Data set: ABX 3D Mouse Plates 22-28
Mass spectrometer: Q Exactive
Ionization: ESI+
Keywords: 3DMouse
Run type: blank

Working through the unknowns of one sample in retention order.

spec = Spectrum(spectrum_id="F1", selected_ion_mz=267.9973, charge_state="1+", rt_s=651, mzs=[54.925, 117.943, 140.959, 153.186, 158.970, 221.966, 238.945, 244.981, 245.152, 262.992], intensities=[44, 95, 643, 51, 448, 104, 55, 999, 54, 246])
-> Likely inorganic or metal-containing ion. Confidence 0.80.

spec = Spectrum(spectrum_id="F2", selected_ion_mz=593.5966, charge_state="1+", rt_s=652, mzs=[66.096, 257.088, 309.326, 310.309, 327.338, 466.871], intensities=[41, 52, 287, 999, 212, 50], ion=["", "", "C20H41N2+", "C20H40NO+", "C20H43N2O+", ""])
-> Tentatively CCCCCCCCCCCCCCCCCC(=O)NCCNC(=O)CCCCCCCCCCCCCCCCC or a related isomer (C38H76N2O2, [M+H]+). Class: Fatty Acyls. Confidence 0.52.
Candidates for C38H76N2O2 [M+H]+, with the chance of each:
  44% CCCCCCCCCCCCCCCCCC(=O)NCCNC(=O)CCCCCCCCCCCCCCCCC
  56% something else

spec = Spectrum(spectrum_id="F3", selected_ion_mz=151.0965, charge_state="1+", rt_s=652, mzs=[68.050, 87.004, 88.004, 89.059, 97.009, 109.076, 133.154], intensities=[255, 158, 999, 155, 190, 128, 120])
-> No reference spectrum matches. No formula scored well.

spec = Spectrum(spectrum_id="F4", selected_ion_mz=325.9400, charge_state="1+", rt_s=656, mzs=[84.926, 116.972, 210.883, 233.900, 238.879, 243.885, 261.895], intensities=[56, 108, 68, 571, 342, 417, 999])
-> Likely inorganic or metal-containing ion. Confidence 0.80.

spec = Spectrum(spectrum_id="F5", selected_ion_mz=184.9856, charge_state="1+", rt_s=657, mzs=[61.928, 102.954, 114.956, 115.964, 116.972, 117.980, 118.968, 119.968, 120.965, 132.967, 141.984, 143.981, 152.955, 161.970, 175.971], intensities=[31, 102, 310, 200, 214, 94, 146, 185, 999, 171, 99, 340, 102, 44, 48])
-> Likely inorganic or metal-containing ion. Confidence 0.80.

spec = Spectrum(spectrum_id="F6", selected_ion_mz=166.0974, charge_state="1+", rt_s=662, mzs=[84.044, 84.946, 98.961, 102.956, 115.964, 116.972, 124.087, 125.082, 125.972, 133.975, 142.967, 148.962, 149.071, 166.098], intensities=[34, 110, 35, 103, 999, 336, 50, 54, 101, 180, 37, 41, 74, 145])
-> Ion formula C8H12N3O+; adduct and structure open. A better scan would help confirm this. Some main peaks are unassigned, so the spectrum may be mixed.

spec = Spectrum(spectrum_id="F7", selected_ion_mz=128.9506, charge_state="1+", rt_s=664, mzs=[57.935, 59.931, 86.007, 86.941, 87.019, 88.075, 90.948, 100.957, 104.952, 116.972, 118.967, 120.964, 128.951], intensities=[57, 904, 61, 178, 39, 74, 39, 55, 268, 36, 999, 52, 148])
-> Likely inorganic or metal-containing ion. Confidence 0.80.

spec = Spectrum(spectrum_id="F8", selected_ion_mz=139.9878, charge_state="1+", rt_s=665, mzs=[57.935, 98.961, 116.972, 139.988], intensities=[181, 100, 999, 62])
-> Likely inorganic or metal-containing ion. Confidence 0.80.
